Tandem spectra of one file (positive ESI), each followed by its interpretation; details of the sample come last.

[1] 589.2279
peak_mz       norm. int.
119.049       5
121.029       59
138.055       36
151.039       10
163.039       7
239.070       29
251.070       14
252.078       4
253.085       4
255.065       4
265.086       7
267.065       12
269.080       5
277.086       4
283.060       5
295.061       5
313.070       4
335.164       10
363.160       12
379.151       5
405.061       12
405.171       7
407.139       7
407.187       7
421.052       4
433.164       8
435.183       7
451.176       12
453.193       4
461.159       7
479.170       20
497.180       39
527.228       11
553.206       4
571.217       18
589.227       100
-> Ion C30H37O12+, likely [M+H]+ of C30H36O12; structure open. (p = 0.80). Energy setting: 27.5.
Peak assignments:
589.227 C30H37O12+ precursor
571.217 C30H35O11+
553.206 C30H33O10+
527.228 C29H35O9+
497.180 C27H29O9+
479.170 C27H27O8+
461.159 C27H25O7+
451.176 C26H27O7+
407.187 C25H27O5+
405.171 C25H25O5+
363.160 C23H23O4+
335.164 C22H23O3+
295.061 C17H11O5+
283.060 C16H11O5+
277.086 C18H13O3+
269.080 C16H13O4+
267.065 C16H11O4+
265.086 C17H13O3+
255.065 C15H11O4+
253.085 C16H13O3+
251.070 C16H11O3+
239.070 C15H11O3+
163.039 C9H7O3+
151.039 C8H7O3+
121.029 C7H5O2+
119.049 C8H7O+

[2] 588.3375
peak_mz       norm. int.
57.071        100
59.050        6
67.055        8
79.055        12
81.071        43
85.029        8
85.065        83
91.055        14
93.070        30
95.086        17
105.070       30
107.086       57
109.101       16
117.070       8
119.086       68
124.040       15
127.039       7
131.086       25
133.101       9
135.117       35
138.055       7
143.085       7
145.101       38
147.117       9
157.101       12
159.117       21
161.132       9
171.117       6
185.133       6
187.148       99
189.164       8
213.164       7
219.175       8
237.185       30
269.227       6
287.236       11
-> Likely C=C1C(OC2OC(CO)C(O)C(O)C2O)CC2C(C)(C)C(O)CCC2(C)C1CCC(C)=CCOC(=O)CC(=O)O or a close isomer (C29H46O11, [M+NH4]+). (p = 0.76). Energy setting: 27.5.
Peak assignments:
269.227 C20H29+
237.185 C15H25O2+
219.175 C15H23O+
213.164 C16H21+
189.164 C14H21+
187.148 C14H19+
185.133 C14H17+
171.117 C13H15+
161.132 C12H17+
159.117 C12H15+
157.101 C12H13+
147.117 C11H15+
145.101 C11H13+
143.085 C11H11+
135.117 C10H15+
133.101 C10H13+
131.086 C10H11+
127.039 C6H7O3+
119.086 C9H11+
117.070 C9H9+
109.101 C8H13+
107.086 C8H11+
105.070 C8H9+
95.086 C7H11+
93.070 C7H9+
91.055 C7H7+
85.065 C5H9O+
85.029 C4H5O2+
81.071 C6H9+
79.055 C6H7+
67.055 C5H7+
59.050 C3H7O+
57.071 C4H9+
Candidates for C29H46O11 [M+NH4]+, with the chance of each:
C=C1C(OC2OC(CO)C(O)C(O)C2O)CC2C(C)(C)C(O)CCC2(C)C1CCC(C)=CCOC(=O)CC(=O)O 27%
not listed 73%

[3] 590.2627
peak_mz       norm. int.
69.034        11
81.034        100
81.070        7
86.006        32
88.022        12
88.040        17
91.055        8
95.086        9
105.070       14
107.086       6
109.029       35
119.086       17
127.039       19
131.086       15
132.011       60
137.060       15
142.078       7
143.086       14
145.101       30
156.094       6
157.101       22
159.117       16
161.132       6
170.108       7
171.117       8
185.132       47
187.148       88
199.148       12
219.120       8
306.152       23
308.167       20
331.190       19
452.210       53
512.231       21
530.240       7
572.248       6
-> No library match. Tentative formulas, best first: C27H44NO11S+ (score 0.69, explains 96%). If C27H44NO11S+: main product ions: 512.231 C25H38NO8S+, 452.210 C23H34NO6S+, 331.190 C20H27O4+, 306.152 C17H24NO2S+, 219.120 C14H19S+, 199.148 C15H19+, 187.148 C14H19+, 185.132 C14H17+, 171.117 C13H15+, 161.132 C12H17+, 159.117 C12H15+, 157.101 C12H13+, 145.101 C11H13+, 143.086 C11H11+, 137.060 C8H9O2+, 131.086 C10H11+, 127.039 C6H7O3+, 119.086 C9H11+, 109.029 C6H5O2+, 107.086 C8H11+, 105.070 C8H9+, 95.086 C7H11+, 91.055 C7H7+, 81.070 C6H9+, 81.034 C5H5O+, 69.034 C4H5O+. Energy setting: 27.5.

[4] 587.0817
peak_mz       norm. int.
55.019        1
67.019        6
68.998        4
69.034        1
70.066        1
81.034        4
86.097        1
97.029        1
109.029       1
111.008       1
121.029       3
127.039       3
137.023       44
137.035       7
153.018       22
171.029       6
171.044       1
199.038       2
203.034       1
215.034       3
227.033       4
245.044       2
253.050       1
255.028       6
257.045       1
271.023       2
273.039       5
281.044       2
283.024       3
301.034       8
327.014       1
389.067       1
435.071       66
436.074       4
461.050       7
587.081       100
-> Ion C30H19O13+, likely [M+H]+ of C30H18O13; structure open. (p = 0.72). Energy setting: 27.5.
Peak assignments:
587.081 C30H19O13+ precursor
461.050 C24H13O10+
435.071 C23H15O9+
301.034 C15H9O7+
273.039 C14H9O6+
215.034 C12H7O4+
171.029 C7H7O5+
153.018 C7H5O4+
137.023 C7H5O3+
127.039 C6H7O3+
121.029 C7H5O2+
81.034 C5H5O+
68.998 C3HO2+
67.019 C4H3O+
Candidates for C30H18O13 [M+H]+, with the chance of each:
O=C1c2c(O)cc(O)cc2OC2(c3ccc(O)c(O)c3)OC12c1ccc(-c2oc3cc(O)cc(O)c3c(=O)c2O)cc1O 10%
O=c1c(Oc2c(-c3ccc(O)c(O)c3)oc3cc(O)cc(O)c3c2=O)c(-c2ccc(O)c(O)c2)oc2cc(O)cc(O)c12 4%
not listed 86%

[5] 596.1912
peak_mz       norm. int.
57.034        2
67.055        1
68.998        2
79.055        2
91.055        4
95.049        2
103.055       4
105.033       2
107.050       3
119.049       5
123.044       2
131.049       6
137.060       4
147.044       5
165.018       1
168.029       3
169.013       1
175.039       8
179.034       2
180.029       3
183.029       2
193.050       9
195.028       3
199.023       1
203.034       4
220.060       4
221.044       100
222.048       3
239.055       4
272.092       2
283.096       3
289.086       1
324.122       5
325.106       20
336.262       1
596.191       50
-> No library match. Tentative formulas, best first: C34H30NO9+ (score 0.60, explains 93%). If C34H30NO9+: fragment formulas: 325.106 C19H17O5+, 324.122 C19H18NO4+, 239.055 C11H11O6+, 221.044 C11H9O5+, 193.050 C10H9O4+, 175.039 C10H7O3+, 147.044 C9H7O2+, 131.049 C9H7O+, 119.049 C8H7O+, 91.055 C7H7+. Energy setting: 27.5.

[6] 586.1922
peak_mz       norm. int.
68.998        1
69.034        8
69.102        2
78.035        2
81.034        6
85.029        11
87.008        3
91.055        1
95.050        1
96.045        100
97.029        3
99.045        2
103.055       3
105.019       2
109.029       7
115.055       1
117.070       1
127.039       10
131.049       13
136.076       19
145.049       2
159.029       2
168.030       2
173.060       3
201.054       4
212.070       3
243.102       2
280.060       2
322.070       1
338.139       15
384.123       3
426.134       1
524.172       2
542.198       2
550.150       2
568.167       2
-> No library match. Tentative formulas, best first: C29H32NO12+ (score 0.72, explains 81%). If C29H32NO12+: fragments: 338.139 C20H20NO4+, 136.076 C8H10NO+, 131.049 C9H7O+, 127.039 C6H7O3+, 109.029 C6H5O2+, 96.045 C5H6NO+, 85.029 C4H5O2+, 81.034 C5H5O+, 69.034 C4H5O+. Energy setting: 27.5.

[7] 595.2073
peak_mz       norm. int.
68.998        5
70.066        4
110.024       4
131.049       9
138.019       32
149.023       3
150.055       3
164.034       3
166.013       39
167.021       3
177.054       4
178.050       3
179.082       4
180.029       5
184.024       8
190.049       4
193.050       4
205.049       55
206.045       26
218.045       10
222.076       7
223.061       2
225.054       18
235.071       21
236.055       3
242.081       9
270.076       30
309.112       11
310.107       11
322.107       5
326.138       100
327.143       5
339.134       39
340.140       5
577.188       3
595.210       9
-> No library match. Tentative formulas, best first: C34H31N2O8+ (score 0.33, explains 97%). Energy setting: 27.5.

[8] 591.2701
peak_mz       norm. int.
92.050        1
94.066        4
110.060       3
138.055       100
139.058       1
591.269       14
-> Best ion formula, uncertain: C33H39N2O8+. (p = 0.68). Energy setting: 27.5.
Peak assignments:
591.269 C33H39N2O8+ precursor
138.055 C7H8NO2+

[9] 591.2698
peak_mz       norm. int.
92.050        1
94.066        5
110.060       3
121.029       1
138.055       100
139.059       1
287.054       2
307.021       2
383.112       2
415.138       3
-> Best ion formula, uncertain: C33H39N2O8+. (p = 0.68). Energy setting: 27.5.
Peak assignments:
138.055 C7H8NO2+
94.066 C6H8N+

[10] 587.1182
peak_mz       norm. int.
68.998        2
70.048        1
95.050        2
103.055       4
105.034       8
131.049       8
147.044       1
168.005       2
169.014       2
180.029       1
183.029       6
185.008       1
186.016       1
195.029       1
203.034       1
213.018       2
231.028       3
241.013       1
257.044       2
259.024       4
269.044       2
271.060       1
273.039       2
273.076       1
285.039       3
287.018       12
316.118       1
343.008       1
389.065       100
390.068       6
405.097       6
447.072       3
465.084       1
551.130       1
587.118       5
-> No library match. Tentative formulas, best first: C31H23O12+ (score 0.88, explains 91%). Top candidate: [M+H]+ of C31H22O12. If C31H23O12+: assigned ions: 405.097 C23H17O7+, 389.065 C22H13O7+, 183.029 C8H7O5+, 131.049 C9H7O+, 105.034 C7H5O+, 103.055 C8H7+. Energy setting: 27.5.

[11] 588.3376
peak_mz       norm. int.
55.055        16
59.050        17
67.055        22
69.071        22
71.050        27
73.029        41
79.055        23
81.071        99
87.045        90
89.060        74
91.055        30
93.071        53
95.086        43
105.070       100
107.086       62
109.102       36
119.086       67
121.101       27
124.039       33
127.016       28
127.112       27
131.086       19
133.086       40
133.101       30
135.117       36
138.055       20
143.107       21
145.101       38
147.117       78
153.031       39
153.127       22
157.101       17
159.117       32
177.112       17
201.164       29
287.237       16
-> Best ion formula, uncertain: C29H50NO11+. (p = 0.88). Energy setting: 27.5.
Peak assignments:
287.237 C20H31O+
201.164 C15H21+
177.112 C8H17O4+
159.117 C12H15+
157.101 C12H13+
153.127 C10H17O+
147.117 C11H15+
145.101 C11H13+
143.107 C8H15O2+
135.117 C10H15+
133.101 C10H13+
133.086 C6H13O3+
131.086 C10H11+
127.112 C8H15O+
121.101 C9H13+
119.086 C9H11+
109.102 C8H13+
107.086 C8H11+
105.070 C8H9+
95.086 C7H11+
93.071 C7H9+
91.055 C7H7+
89.060 C4H9O2+
87.045 C4H7O2+
81.071 C6H9+
79.055 C6H7+
73.029 C3H5O2+
71.050 C4H7O+
69.071 C5H9+
67.055 C5H7+
59.050 C3H7O+
55.055 C4H7+

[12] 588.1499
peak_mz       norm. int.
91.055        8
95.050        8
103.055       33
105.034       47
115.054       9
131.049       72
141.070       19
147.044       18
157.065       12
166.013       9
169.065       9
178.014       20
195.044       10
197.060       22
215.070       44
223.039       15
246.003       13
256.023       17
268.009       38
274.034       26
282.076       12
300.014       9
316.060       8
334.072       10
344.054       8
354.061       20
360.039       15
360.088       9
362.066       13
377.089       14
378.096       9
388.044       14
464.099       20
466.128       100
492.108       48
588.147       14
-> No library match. Tentative formulas, best first: C31H26NO11+ (score 0.78, explains 96%). If C31H26NO11+: assigned ions: 492.108 C29H18NO7+, 466.128 C28H20NO6+, 464.099 C24H18NO9+, 362.066 C20H12NO6+, 360.088 C21H14NO5+, 354.061 C18H12NO7+, 334.072 C19H12NO5+, 316.060 C19H10NO4+, 282.076 C16H12NO4+, 274.034 C13H8NO6+, 268.009 C10H6NO8+, 215.070 C13H11O3+, 197.060 C13H9O2+, 195.044 C13H7O2+, 169.065 C12H9O+, 166.013 C7H4NO4+, 157.065 C11H9O+, 147.044 C9H7O2+, 141.070 C11H9+, 131.049 C9H7O+, 115.054 C9H7+, 105.034 C7H5O+, 103.055 C8H7+, 95.050 C6H7O+, 91.055 C7H7+. Energy setting: 27.5.

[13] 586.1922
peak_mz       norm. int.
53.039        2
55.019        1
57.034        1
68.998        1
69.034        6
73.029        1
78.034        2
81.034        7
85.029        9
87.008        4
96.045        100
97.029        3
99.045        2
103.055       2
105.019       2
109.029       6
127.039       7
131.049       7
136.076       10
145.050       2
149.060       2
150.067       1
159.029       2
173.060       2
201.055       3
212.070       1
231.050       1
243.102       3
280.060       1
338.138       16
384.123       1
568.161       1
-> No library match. Tentative formulas, best first: C29H32NO12+ (score 0.74, explains 92%). If C29H32NO12+: assigned ions: 338.138 C20H20NO4+, 136.076 C8H10NO+, 131.049 C9H7O+, 127.039 C6H7O3+, 109.029 C6H5O2+, 96.045 C5H6NO+, 85.029 C4H5O2+, 81.034 C5H5O+, 69.034 C4H5O+. Energy setting: 27.5.

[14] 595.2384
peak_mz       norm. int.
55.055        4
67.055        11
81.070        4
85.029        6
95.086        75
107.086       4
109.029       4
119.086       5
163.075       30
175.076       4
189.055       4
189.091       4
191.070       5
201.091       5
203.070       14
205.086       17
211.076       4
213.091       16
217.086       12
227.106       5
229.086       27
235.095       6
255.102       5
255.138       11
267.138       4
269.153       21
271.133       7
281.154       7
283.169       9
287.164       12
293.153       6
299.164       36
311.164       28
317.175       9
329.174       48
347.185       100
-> Ion C29H39O13+, likely [M+H]+ of C29H38O13; structure open. (p = 0.84). Energy setting: 27.5.
Peak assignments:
347.185 C20H27O5+
329.174 C20H25O4+
317.175 C19H25O4+
311.164 C20H23O3+
299.164 C19H23O3+
287.164 C18H23O3+
283.169 C19H23O2+
281.154 C19H21O2+
271.133 C17H19O3+
269.153 C18H21O2+
267.138 C18H19O2+
255.138 C17H19O2+
255.102 C16H15O3+
229.086 C14H13O3+
227.106 C15H15O2+
217.086 C13H13O3+
213.091 C14H13O2+
211.076 C14H11O2+
205.086 C12H13O3+
203.070 C12H11O3+
201.091 C13H13O2+
191.070 C11H11O3+
189.055 C11H9O3+
163.075 C10H11O2+
119.086 C9H11+
95.086 C7H11+
85.029 C4H5O2+
67.055 C5H7+
55.055 C4H7+

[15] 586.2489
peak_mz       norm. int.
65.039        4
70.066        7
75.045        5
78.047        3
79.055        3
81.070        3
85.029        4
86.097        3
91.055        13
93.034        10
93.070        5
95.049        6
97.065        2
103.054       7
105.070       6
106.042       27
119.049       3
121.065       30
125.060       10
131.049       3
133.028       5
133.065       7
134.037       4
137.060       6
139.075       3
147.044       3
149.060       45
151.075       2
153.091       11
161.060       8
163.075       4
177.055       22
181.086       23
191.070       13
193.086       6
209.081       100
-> Tentatively Citrusin B, COc1cc(C(O)C(CO)Oc2c(OC)cc(C=CCO)cc2OC)ccc1OC1OC(CO)C(O)C(O)C1O or a related isomer (C27H36O13, [M+NH4]+). (p = 0.52). Energy setting: 27.5.
Peak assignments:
209.081 C11H13O4+
193.086 C11H13O3+
191.070 C11H11O3+
181.086 C10H13O3+
177.055 C10H9O3+
161.060 C10H9O2+
153.091 C9H13O2+
149.060 C9H9O2+
137.060 C8H9O2+
133.065 C9H9O+
133.028 C8H5O2+
125.060 C7H9O2+
121.065 C8H9O+
106.042 C7H6O+•
105.070 C8H9+
103.054 C8H7+
95.049 C6H7O+
93.070 C7H9+
93.034 C6H5O+
91.055 C7H7+
85.029 C4H5O2+
75.045 C3H7O2+
Candidates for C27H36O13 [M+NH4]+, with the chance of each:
Citrusin B, COc1cc(C(O)C(CO)Oc2c(OC)cc(C=CCO)cc2OC)ccc1OC1OC(CO)C(O)C(O)C1O 29%
Guaiacylglycerol beta-sinapyl ether 7-O-glucoside, COc1cc(C(OC2OC(CO)C(O)C(O)C2O)C(CO)Oc2c(OC)cc(C=CCO)cc2OC)ccc1O 11%
COc1cc(C(O)C(CO)Oc2c(OC)cc(C=CCOC3OC(CO)C(O)C(O)C3O)cc2OC)ccc1O 3%
not listed 57%

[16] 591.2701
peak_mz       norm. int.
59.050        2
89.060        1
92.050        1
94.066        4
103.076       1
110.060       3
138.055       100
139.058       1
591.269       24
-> Best ion formula, uncertain: C33H39N2O8+. (p = 0.68). Energy setting: 27.5.
Peak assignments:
591.269 C33H39N2O8+ precursor
138.055 C7H8NO2+
94.066 C6H8N+

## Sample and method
Study organism: Scutellaria barbata
Acquired on: Q Exactive
Study: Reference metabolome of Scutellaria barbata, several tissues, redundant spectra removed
